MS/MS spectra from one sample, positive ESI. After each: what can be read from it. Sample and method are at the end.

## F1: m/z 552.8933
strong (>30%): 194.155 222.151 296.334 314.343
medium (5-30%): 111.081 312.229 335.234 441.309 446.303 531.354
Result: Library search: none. No confident formula. Retention time: 303 s.

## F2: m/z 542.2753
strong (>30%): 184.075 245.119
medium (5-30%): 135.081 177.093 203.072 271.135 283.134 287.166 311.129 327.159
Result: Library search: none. Tentative formulas, best first: C28H41NNaO8+, score 0.20. Retention time: 310 s.

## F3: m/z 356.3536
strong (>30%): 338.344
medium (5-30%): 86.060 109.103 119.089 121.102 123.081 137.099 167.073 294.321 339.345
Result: Ion C22H46NO2+, likely [M+H]+ of C22H45NO2; structure open. Confidence 0.82. Retention time: 312 s.
Assigned peaks: 338.344 C22H44NO+ loss of H2O; 123.081 C8H11O+; 121.102 C9H13+; 109.103 C8H13+; 86.060 C4H8NO+

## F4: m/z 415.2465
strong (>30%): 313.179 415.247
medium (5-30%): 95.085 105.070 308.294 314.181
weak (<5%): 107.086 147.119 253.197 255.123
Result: Ion formula probably C23H36NaO5+. Confidence 0.61. Retention time: 312 s.
Assigned peaks: 415.247 precursor; 313.179 C18H26NaO3+ loss of C5H10O2; 255.123 C11H20NaO5+ loss of C12H16; 253.197 C19H25+ loss of C4H11NaO5; 147.119 C11H15+; 107.086 C8H11+; 95.085 C7H11+

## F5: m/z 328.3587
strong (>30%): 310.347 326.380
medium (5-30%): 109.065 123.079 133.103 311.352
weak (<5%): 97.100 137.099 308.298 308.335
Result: Composition C21H46NO+; not identified further. Retention time: 314 s.

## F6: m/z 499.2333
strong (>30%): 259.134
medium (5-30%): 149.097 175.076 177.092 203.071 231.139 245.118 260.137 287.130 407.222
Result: Ion C28H35O8+, likely [M+H]+ of C28H34O8; structure open. Confidence 0.77. Retention time: 315 s.
Assigned peaks: 287.130 C17H19O4+; 259.134 C16H19O3+; 245.118 C15H17O3+; 231.139 C15H19O2+; 203.071 C12H11O3+; 177.092 C11H13O2+; 175.076 C11H11O2+; 149.097 C10H13O+

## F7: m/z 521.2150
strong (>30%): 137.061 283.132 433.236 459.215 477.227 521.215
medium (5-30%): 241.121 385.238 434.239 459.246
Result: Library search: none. No confident formula. Mass differences fit CO2 to 477.227. Retention time: 315 s.

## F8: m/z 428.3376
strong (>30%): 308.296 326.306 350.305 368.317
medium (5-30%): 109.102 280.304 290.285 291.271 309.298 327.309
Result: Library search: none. No confident formula. Mass differences fit C2H4O2 to 368.317. Low-mass fragments fit 109.102 C8H13+. Retention time: 315 s.

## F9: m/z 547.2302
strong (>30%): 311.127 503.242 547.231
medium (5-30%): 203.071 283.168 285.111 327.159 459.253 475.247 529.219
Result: Ion formula probably C30H36NaO8+. This ion alone may not settle the call. Confidence 0.51. Retention time: 316 s.
Assigned peaks: 547.231 precursor; 475.247 C28H36NaO5+ loss of C2O3; 459.253 C28H36NaO4+ loss of C2O4; 327.159 C18H24NaO4+; 311.127 C17H20NaO4+; 285.111 C15H18NaO4+; 283.168 C17H24NaO2+; 203.071 C12H11O3+

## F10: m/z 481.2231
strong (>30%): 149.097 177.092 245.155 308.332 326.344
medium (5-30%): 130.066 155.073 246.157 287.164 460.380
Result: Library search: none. No confident formula. Low-mass fragments fit 149.097 C10H13O+, 130.066 C9H8N+. Retention time: 316 s.

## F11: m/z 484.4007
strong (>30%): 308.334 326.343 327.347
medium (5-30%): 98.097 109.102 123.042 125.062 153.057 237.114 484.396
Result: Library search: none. No confident formula. Low-mass fragments fit 109.102 C8H13+, 98.097 C6H12N+. Retention time: 318 s.

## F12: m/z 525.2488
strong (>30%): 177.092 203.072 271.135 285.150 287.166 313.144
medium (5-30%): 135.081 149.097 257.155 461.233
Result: Ion C30H37O8+, likely [M+H]+ of C30H36O8; structure open. Confidence 0.77. Retention time: 319 s.
Assigned peaks: 313.144 C19H21O4+; 287.166 C18H23O3+; 285.150 C18H21O3+; 271.135 C17H19O3+; 257.155 C17H21O2+; 203.072 C12H11O3+; 177.092 C11H13O2+; 149.097 C10H13O+; 135.081 C9H11O+

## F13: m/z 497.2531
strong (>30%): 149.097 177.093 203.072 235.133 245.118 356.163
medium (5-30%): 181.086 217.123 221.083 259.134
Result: Ion formula probably C29H37O7+. Confidence 0.78. Retention time: 320 s.
Assigned peaks: 356.163 C21H24O5+•; 259.134 C16H19O3+; 245.118 C15H17O3+; 221.083 C12H13O4+; 217.123 C14H17O2+; 203.072 C12H11O3+; 177.093 C11H13O2+; 149.097 C10H13O+

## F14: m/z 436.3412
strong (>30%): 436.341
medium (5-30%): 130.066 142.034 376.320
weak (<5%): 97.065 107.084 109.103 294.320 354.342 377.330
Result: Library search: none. No confident formula. Mass differences fit C2H4O2 to 376.320. Low-mass fragments fit 130.066 C9H8N+, 109.103 C8H13+. Retention time: 327 s.

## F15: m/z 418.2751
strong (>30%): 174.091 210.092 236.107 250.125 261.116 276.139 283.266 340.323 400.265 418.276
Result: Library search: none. No confident formula. Mass differences fit H2O to 400.265. Retention time: 329 s.

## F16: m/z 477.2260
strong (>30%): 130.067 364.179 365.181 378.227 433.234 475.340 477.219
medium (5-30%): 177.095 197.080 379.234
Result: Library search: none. No confident formula. Low-mass fragments fit 130.067 C9H8N+. Retention time: 329 s.

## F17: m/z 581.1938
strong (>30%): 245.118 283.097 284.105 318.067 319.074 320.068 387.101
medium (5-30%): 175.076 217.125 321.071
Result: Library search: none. No confident formula. Retention time: 332 s.

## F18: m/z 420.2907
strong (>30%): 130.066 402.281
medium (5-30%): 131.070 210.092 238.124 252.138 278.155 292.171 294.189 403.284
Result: Ion formula probably C28H38NO2+. Confidence 0.81. Retention time: 335 s.
Assigned peaks: 402.281 C28H36NO+ loss of H2O; 294.189 C20H24NO+ loss of C8H14O; 292.171 C20H22NO+ loss of C8H16O; 278.155 C19H20NO+ loss of C9H18O; 238.124 C16H16NO+ loss of C12H22O; 130.066 C9H8N+

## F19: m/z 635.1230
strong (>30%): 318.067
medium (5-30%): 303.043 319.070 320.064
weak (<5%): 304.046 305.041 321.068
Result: The ion at 318.067 would be the monomer if this is a proton-bound dimer. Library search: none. Tentative formulas, best first: C26H28NaO17+, score 0.33; C23H27N2O19+, score 0.19. Retention time: 335 s.

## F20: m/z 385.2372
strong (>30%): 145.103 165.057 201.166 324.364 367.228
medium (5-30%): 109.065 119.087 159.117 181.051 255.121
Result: Ion C22H34NaO4+, likely [M+Na]+ of C22H34O4; structure open. Confidence 0.73. Retention time: 336 s.
Structure candidates for C22H34O4 [M+Na]+, most likely first: 0.14 16,16-dimethyl Prostaglandin A2, CCCCC(C)(C)C(O)C=CC1C=CC(=O)C1CC=CCCCC(=O)O; 0.04 1a,1b-Dihomo-15-deoxy-delta-12,14-PGD2, CCCCCC=CC=C1C(=O)CC(O)C1CC=CCCCCCC(=O)O; 0.82 none of these
Assigned peaks: 367.228 C22H32NaO3+ loss of H2O; 201.166 C15H21+ loss of C7H13NaO4; 181.051 C9H9O4+; 165.057 C9H9O3+; 159.117 C12H15+; 145.103 C11H13+; 119.087 C9H11+; 109.065 C7H9O+

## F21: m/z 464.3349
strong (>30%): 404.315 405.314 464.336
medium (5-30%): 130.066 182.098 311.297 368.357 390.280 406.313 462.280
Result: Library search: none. No confident formula. Mass differences fit C2H4O2 to 404.315. Low-mass fragments fit 130.066 C9H8N+. Retention time: 338 s.

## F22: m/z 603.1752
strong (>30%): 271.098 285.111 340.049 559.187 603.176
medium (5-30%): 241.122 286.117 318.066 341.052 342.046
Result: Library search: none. Tentative formulas, best first: C27H33ClN2NaO10+, score 0.08. Mass differences fit CO2 to 559.187. Retention time: 338 s.

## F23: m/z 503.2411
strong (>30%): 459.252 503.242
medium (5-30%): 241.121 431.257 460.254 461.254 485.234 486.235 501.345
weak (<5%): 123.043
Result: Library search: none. No confident formula. Mass differences fit H2O to 485.234, CO2 to 459.252. Retention time: 345 s.

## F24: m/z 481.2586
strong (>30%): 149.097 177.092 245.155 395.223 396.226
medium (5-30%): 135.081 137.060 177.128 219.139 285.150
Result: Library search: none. No confident formula. Low-mass fragments fit 149.097 C10H13O+, 135.081 C9H11O+. Retention time: 346 s.

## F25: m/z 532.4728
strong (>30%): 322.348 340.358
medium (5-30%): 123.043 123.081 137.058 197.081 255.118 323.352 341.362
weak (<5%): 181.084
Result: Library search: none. Tentative formulas, best first: C34H62NO3+, score 0.42. Low-mass fragments fit 123.081 C8H11O+. Retention time: 346 s.

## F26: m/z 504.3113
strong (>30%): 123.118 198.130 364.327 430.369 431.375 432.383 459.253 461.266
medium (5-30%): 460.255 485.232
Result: Ion formula probably C25H47NO7P+. The call may need more than this one scan. Retention time: 350 s.

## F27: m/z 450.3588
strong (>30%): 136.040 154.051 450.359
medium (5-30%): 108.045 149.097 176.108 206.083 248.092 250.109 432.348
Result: Ion formula probably C27H48NO4+. Confidence 0.57. Retention time: 353 s.
Assigned peaks: 450.359 precursor; 206.083 C11H12NO3+; 176.108 C11H14NO+; 154.051 C7H8NO3+; 149.097 C10H13O+; 136.040 C7H6NO2+; 108.045 C6H6NO+

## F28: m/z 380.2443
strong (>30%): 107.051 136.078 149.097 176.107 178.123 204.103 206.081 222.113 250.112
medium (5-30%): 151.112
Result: Ion formula probably C21H34NO5+. This scan alone may not settle the call. Retention time: 353 s.

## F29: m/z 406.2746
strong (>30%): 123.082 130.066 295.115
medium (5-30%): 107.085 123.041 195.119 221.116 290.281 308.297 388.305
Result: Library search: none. No confident formula. Mass differences fit H3PO4 to 308.297. Low-mass fragments fit 130.066 C9H8N+, 123.082 C8H11O+. Retention time: 353 s.

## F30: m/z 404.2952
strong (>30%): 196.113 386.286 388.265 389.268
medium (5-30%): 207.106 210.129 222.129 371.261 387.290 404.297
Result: Ion C28H38NO+, likely [M+H]+ of C28H37NO; structure open. This scan alone may not settle the call. Confidence 0.81. Retention time: 356 s.
Structure candidates for C28H37NO [M+H]+, most likely first: 0.07 CC(C)(O)C1CC=C2C(CCC3(C)C2CCC2Cc4c([nH]c5ccccc45)C23C)C1; 0.03 CC(C)=CC1CC2(C)C(CCC3(C)C2CCC2Cc4c([nH]c5ccccc45)C23C)O1; 0.90 none of these
Assigned peaks: 404.297 precursor; 388.265 C27H34NO+ loss of CH4; 386.286 C28H36N+ loss of H2O; 222.129 C16H16N+ loss of C12H22O; 210.129 C15H16N+ loss of C13H22O; 207.106 C15H13N+•; 196.113 C14H14N+

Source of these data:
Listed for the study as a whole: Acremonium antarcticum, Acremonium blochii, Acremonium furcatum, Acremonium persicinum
MS platform: impact HD
Preparation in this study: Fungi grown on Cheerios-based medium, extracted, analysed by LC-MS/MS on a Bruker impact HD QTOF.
Medium: Cheerios-based medium
Method: LC-MS/MS, Bruker impact HD
Project: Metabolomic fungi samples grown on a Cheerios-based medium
Tags: Metabolomic, fungi, Microbes, Cheerios
